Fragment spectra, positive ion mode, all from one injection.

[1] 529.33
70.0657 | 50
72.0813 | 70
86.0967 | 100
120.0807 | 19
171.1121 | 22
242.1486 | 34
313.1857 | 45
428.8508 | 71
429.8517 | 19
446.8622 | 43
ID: Low-mass fragments fit 120.0807 C8H10N+, 86.0967 C5H12N+, 72.0813 C4H10N+, 70.0657 C4H8N+. Commonly read as 120.0807 (phenylalanine immonium), 86.0967 (leucine or isoleucine immonium), 70.0657 (proline immonium), though other structures fit. No formula scored well. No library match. Observed at 9.1 min.

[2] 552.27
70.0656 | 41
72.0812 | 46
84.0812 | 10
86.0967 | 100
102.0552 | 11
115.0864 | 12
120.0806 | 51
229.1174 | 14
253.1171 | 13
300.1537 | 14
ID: Low-mass fragments fit 120.0806 C8H10N+, 115.0864 C5H11N2O+, 102.0552 C4H8NO2+, 86.0967 C5H12N+, 84.0812 C5H10N+, 72.0812 C4H10N+, 70.0656 C4H8N+. Commonly read as 120.0806 (phenylalanine immonium), 86.0967 (leucine or isoleucine immonium), 70.0656 (proline immonium), though other structures fit. No formula scored well. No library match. Observed at 9.2 min.

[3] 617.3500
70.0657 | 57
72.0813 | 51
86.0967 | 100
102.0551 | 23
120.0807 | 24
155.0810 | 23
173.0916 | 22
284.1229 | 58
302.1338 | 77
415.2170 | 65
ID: Low-mass fragments fit 120.0807 C8H10N+, 102.0551 C4H8NO2+, 86.0967 C5H12N+, 72.0813 C4H10N+, 70.0657 C4H8N+. Commonly read as 120.0807 (phenylalanine immonium), 86.0967 (leucine or isoleucine immonium), 70.0657 (proline immonium), though other structures fit. No formula scored well. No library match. Observed at 9.2 min.

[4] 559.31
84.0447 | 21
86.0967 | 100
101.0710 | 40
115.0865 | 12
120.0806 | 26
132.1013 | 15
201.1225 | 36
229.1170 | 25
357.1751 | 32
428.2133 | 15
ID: Low-mass fragments fit 120.0806 C8H10N+, 115.0865 C5H11N2O+, 101.0710 C4H9N2O+, 86.0967 C5H12N+, 84.0447 C4H6NO+. Commonly read as 120.0806 (phenylalanine immonium), 86.0967 (leucine or isoleucine immonium), 84.0447 (glutamate or glutamine fragment), though other structures fit. No formula scored well. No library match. Observed at 9.4 min.

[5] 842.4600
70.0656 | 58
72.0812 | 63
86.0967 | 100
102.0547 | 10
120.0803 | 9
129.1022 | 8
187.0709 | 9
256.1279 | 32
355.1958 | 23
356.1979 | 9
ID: Low-mass fragments fit 120.0803 C8H10N+, 102.0547 C4H8NO2+, 86.0967 C5H12N+, 72.0812 C4H10N+, 70.0656 C4H8N+. Commonly read as 86.0967 (leucine or isoleucine immonium), 70.0656 (proline immonium), though other structures fit. No formula scored well. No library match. Observed at 9.5 min.

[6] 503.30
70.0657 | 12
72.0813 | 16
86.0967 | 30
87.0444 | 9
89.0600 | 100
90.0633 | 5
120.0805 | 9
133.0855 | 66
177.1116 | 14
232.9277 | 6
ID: Low-mass fragments fit 120.0805 C8H10N+, 89.0600 C4H9O2+, 87.0444 C4H7O2+, 86.0967 C5H12N+, 72.0813 C4H10N+, 70.0657 C4H8N+. Commonly read as 89.0600 (polyethylene glycol unit), 86.0967 (leucine or isoleucine immonium), though other structures fit. No formula scored well. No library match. Observed at 9.5 min.

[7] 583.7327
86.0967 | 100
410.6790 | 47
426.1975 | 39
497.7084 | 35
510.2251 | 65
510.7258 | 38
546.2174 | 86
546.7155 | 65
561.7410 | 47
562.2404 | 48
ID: Low-mass fragments fit 86.0967 C5H12N+. Commonly read as 86.0967 (leucine or isoleucine immonium), though other structures fit. No formula scored well. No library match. Observed at 9.5 min.

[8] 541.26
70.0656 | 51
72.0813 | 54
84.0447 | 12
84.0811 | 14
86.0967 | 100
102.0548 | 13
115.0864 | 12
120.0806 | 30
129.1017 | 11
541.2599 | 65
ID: Low-mass fragments fit 120.0806 C8H10N+, 115.0864 C5H11N2O+, 102.0548 C4H8NO2+, 86.0967 C5H12N+, 84.0811 C5H10N+, 84.0447 C4H6NO+, 72.0813 C4H10N+, 70.0656 C4H8N+. Commonly read as 120.0806 (phenylalanine immonium), 86.0967 (leucine or isoleucine immonium), 70.0656 (proline immonium), though other structures fit. No formula scored well. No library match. Observed at 9.5 min.

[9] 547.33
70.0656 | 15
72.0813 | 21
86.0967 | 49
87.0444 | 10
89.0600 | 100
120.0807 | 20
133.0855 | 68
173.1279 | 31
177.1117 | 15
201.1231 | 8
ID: Low-mass fragments fit 120.0807 C8H10N+, 89.0600 C4H9O2+, 87.0444 C4H7O2+, 86.0967 C5H12N+, 72.0813 C4H10N+, 70.0656 C4H8N+. Commonly read as 120.0807 (phenylalanine immonium), 89.0600 (polyethylene glycol unit), 86.0967 (leucine or isoleucine immonium), though other structures fit. No formula scored well. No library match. Observed at 9.6 min.

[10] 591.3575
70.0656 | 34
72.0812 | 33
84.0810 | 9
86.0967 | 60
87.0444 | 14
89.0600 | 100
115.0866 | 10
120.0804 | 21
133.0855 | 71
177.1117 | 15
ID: Low-mass fragments fit 120.0804 C8H10N+, 115.0866 C5H11N2O+, 89.0600 C4H9O2+, 87.0444 C4H7O2+, 86.0967 C5H12N+, 84.0810 C5H10N+, 72.0812 C4H10N+, 70.0656 C4H8N+. Commonly read as 120.0804 (phenylalanine immonium), 89.0600 (polyethylene glycol unit), 86.0967 (leucine or isoleucine immonium), though other structures fit. No formula scored well. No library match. Observed at 9.7 min.

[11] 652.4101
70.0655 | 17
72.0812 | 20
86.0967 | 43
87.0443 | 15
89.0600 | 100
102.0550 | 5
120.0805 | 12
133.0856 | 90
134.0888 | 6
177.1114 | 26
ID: Low-mass fragments fit 120.0805 C8H10N+, 102.0550 C4H8NO2+, 89.0600 C4H9O2+, 87.0443 C4H7O2+, 86.0967 C5H12N+, 72.0812 C4H10N+, 70.0655 C4H8N+. Commonly read as 89.0600 (polyethylene glycol unit), 86.0967 (leucine or isoleucine immonium), 70.0655 (proline immonium), though other structures fit. No formula scored well. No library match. Observed at 9.8 min.

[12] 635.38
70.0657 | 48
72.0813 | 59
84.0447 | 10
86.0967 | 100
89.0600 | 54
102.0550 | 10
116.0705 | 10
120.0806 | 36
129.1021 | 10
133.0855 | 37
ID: Low-mass fragments fit 120.0806 C8H10N+, 116.0705 C5H10NO2+, 102.0550 C4H8NO2+, 89.0600 C4H9O2+, 86.0967 C5H12N+, 84.0447 C4H6NO+, 72.0813 C4H10N+, 70.0657 C4H8N+. Commonly read as 120.0806 (phenylalanine immonium), 89.0600 (polyethylene glycol unit), 86.0967 (leucine or isoleucine immonium), though other structures fit. No formula scored well. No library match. Observed at 9.8 min.

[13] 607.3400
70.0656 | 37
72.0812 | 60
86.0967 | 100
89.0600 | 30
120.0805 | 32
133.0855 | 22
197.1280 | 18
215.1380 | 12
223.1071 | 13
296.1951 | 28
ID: Low-mass fragments fit 120.0805 C8H10N+, 89.0600 C4H9O2+, 86.0967 C5H12N+, 72.0812 C4H10N+, 70.0656 C4H8N+. Commonly read as 120.0805 (phenylalanine immonium), 89.0600 (polyethylene glycol unit), 86.0967 (leucine or isoleucine immonium), though other structures fit. No formula scored well. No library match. Observed at 9.8 min.

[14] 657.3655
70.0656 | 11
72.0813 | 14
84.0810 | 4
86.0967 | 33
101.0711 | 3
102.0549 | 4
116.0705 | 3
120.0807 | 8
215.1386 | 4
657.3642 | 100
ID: Low-mass fragments fit 120.0807 C8H10N+, 116.0705 C5H10NO2+, 102.0549 C4H8NO2+, 101.0711 C4H9N2O+, 86.0967 C5H12N+, 84.0810 C5H10N+, 72.0813 C4H10N+, 70.0656 C4H8N+. Commonly read as 120.0807 (phenylalanine immonium), 86.0967 (leucine or isoleucine immonium), 70.0656 (proline immonium), though other structures fit. No formula scored well. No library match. Observed at 9.9 min.

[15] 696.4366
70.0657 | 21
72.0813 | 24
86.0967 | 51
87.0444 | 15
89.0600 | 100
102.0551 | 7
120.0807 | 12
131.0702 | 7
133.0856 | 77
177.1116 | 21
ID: Low-mass fragments fit 120.0807 C8H10N+, 102.0551 C4H8NO2+, 89.0600 C4H9O2+, 87.0444 C4H7O2+, 86.0967 C5H12N+, 72.0813 C4H10N+, 70.0657 C4H8N+. Commonly read as 89.0600 (polyethylene glycol unit), 86.0967 (leucine or isoleucine immonium), 70.0657 (proline immonium), though other structures fit. No formula scored well. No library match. Observed at 9.9 min.

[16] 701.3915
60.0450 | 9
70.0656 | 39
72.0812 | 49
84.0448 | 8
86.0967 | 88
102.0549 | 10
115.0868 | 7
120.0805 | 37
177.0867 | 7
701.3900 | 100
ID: Low-mass fragments fit 120.0805 C8H10N+, 115.0868 C5H11N2O+, 102.0549 C4H8NO2+, 86.0967 C5H12N+, 84.0448 C4H6NO+, 72.0812 C4H10N+, 70.0656 C4H8N+, 60.0450 C2H6NO+. Commonly read as 120.0805 (phenylalanine immonium), 86.0967 (leucine or isoleucine immonium), 70.0656 (proline immonium), though other structures fit. No formula scored well. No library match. Observed at 10.0 min.

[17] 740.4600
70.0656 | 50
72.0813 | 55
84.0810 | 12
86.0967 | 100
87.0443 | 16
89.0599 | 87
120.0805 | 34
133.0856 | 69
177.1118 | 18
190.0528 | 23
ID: Low-mass fragments fit 120.0805 C8H10N+, 89.0599 C4H9O2+, 87.0443 C4H7O2+, 86.0967 C5H12N+, 84.0810 C5H10N+, 72.0813 C4H10N+, 70.0656 C4H8N+. Commonly read as 120.0805 (phenylalanine immonium), 89.0599 (polyethylene glycol unit), 86.0967 (leucine or isoleucine immonium), though other structures fit. No formula scored well. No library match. Observed at 10.0 min.

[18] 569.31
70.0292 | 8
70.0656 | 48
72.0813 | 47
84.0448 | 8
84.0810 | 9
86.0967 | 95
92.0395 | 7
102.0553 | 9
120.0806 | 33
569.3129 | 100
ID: Low-mass fragments fit 120.0806 C8H10N+, 102.0553 C4H8NO2+, 86.0967 C5H12N+, 84.0810 C5H10N+, 84.0448 C4H6NO+, 72.0813 C4H10N+, 70.0656 C4H8N+, 70.0292 C3H4NO+. Commonly read as 120.0806 (phenylalanine immonium), 86.0967 (leucine or isoleucine immonium), 70.0656 (proline immonium), though other structures fit. No formula scored well. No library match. Observed at 10.0 min.

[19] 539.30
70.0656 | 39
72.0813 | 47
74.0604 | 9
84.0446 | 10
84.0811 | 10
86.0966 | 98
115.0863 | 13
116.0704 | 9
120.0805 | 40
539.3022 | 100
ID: Low-mass fragments fit 120.0805 C8H10N+, 116.0704 C5H10NO2+, 115.0863 C5H11N2O+, 86.0966 C5H12N+, 84.0811 C5H10N+, 84.0446 C4H6NO+, 74.0604 C3H8NO+, 72.0813 C4H10N+, 70.0656 C4H8N+. Commonly read as 120.0805 (phenylalanine immonium), 86.0966 (leucine or isoleucine immonium), 70.0656 (proline immonium), though other structures fit. No formula scored well. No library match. Observed at 10.1 min.

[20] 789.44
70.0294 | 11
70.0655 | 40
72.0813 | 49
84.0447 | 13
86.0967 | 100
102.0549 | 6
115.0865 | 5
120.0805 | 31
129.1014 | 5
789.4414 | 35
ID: Low-mass fragments fit 120.0805 C8H10N+, 115.0865 C5H11N2O+, 102.0549 C4H8NO2+, 86.0967 C5H12N+, 84.0447 C4H6NO+, 72.0813 C4H10N+, 70.0655 C4H8N+, 70.0294 C3H4NO+. Commonly read as 120.0805 (phenylalanine immonium), 86.0967 (leucine or isoleucine immonium), 70.0655 (proline immonium), though other structures fit. No formula scored well. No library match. Observed at 10.1 min.

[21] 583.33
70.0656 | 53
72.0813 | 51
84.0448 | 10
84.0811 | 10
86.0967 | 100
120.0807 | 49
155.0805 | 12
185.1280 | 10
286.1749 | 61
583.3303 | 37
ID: Low-mass fragments fit 120.0807 C8H10N+, 86.0967 C5H12N+, 84.0811 C5H10N+, 84.0448 C4H6NO+, 72.0813 C4H10N+, 70.0656 C4H8N+. Commonly read as 120.0807 (phenylalanine immonium), 86.0967 (leucine or isoleucine immonium), 70.0656 (proline immonium), though other structures fit. No formula scored well. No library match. Observed at 10.2 min.

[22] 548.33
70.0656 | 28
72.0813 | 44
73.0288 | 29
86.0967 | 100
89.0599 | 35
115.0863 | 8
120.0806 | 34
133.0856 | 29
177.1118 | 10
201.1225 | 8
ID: Low-mass fragments fit 120.0806 C8H10N+, 115.0863 C5H11N2O+, 89.0599 C4H9O2+, 86.0967 C5H12N+, 73.0288 C3H5O2+, 72.0813 C4H10N+, 70.0656 C4H8N+. Commonly read as 120.0806 (phenylalanine immonium), 89.0599 (polyethylene glycol unit), 86.0967 (leucine or isoleucine immonium), though other structures fit. No formula scored well. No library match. Observed at 10.2 min.

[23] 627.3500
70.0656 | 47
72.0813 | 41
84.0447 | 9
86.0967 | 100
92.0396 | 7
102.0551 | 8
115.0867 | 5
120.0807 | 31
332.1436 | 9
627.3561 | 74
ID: Low-mass fragments fit 120.0807 C8H10N+, 102.0551 C4H8NO2+, 86.0967 C5H12N+, 84.0447 C4H6NO+, 72.0813 C4H10N+, 70.0656 C4H8N+. Commonly read as 120.0807 (phenylalanine immonium), 86.0967 (leucine or isoleucine immonium), 70.0656 (proline immonium), though other structures fit. No formula scored well. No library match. Observed at 10.3 min.

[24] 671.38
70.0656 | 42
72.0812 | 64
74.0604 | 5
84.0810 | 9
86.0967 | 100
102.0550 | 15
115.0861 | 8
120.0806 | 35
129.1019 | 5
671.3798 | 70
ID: Low-mass fragments fit 120.0806 C8H10N+, 102.0550 C4H8NO2+, 86.0967 C5H12N+, 84.0810 C5H10N+, 74.0604 C3H8NO+, 72.0812 C4H10N+, 70.0656 C4H8N+. Commonly read as 120.0806 (phenylalanine immonium), 86.0967 (leucine or isoleucine immonium), 70.0656 (proline immonium), though other structures fit. No formula scored well. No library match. Observed at 10.3 min.

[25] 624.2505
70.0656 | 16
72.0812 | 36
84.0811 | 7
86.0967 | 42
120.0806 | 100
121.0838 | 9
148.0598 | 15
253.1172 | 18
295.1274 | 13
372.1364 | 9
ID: Low-mass fragments fit 120.0806 C8H10N+, 86.0967 C5H12N+, 84.0811 C5H10N+, 72.0812 C4H10N+, 70.0656 C4H8N+. Commonly read as 120.0806 (phenylalanine immonium), 86.0967 (leucine or isoleucine immonium), 70.0656 (proline immonium), though other structures fit. No formula scored well. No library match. Observed at 10.5 min.

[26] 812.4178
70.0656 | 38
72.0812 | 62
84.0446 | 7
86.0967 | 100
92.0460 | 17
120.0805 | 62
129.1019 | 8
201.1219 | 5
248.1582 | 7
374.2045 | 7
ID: Low-mass fragments fit 120.0805 C8H10N+, 86.0967 C5H12N+, 84.0446 C4H6NO+, 72.0812 C4H10N+, 70.0656 C4H8N+. Commonly read as 120.0805 (phenylalanine immonium), 86.0967 (leucine or isoleucine immonium), 70.0656 (proline immonium), though other structures fit. No formula scored well. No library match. Observed at 10.7 min.

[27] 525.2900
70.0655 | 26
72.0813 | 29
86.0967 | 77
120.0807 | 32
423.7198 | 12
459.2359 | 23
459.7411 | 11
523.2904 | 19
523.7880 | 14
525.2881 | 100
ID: Low-mass fragments fit 120.0807 C8H10N+, 86.0967 C5H12N+, 72.0813 C4H10N+, 70.0655 C4H8N+. Commonly read as 120.0807 (phenylalanine immonium), 86.0967 (leucine or isoleucine immonium), 70.0655 (proline immonium), though other structures fit. No formula scored well. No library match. Observed at 10.7 min.

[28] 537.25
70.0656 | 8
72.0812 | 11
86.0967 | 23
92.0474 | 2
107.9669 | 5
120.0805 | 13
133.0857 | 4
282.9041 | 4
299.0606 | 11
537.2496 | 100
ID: Low-mass fragments fit 120.0805 C8H10N+, 86.0967 C5H12N+, 72.0812 C4H10N+, 70.0656 C4H8N+. Commonly read as 120.0805 (phenylalanine immonium), 86.0967 (leucine or isoleucine immonium), 70.0656 (proline immonium), though other structures fit. No formula scored well. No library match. Observed at 11.0 min.

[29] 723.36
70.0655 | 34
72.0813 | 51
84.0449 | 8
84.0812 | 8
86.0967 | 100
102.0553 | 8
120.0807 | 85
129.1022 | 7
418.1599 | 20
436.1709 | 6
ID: Low-mass fragments fit 120.0807 C8H10N+, 102.0553 C4H8NO2+, 86.0967 C5H12N+, 84.0812 C5H10N+, 84.0449 C4H6NO+, 72.0813 C4H10N+, 70.0655 C4H8N+. Commonly read as 120.0807 (phenylalanine immonium), 86.0967 (leucine or isoleucine immonium), 70.0655 (proline immonium), though other structures fit. No formula scored well. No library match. Observed at 11.0 min.

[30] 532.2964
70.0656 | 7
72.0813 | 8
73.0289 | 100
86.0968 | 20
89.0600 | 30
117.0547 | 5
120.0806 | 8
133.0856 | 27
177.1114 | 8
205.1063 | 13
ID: Low-mass fragments fit 120.0806 C8H10N+, 89.0600 C4H9O2+, 86.0968 C5H12N+, 73.0289 C3H5O2+, 72.0813 C4H10N+, 70.0656 C4H8N+. Commonly read as 89.0600 (polyethylene glycol unit), 86.0968 (leucine or isoleucine immonium), though other structures fit. No formula scored well. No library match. Observed at 11.0 min.

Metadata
Species: Nostoc punctiforme
Acquired on: Q Exactive
Preparation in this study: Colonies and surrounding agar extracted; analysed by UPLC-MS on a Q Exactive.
Genotype: wild type
Strain: ATCC 29133 (PCC 73102)
Extract: agar surrounding colonies
Title: Nostoc punctiforme ATCC 29133
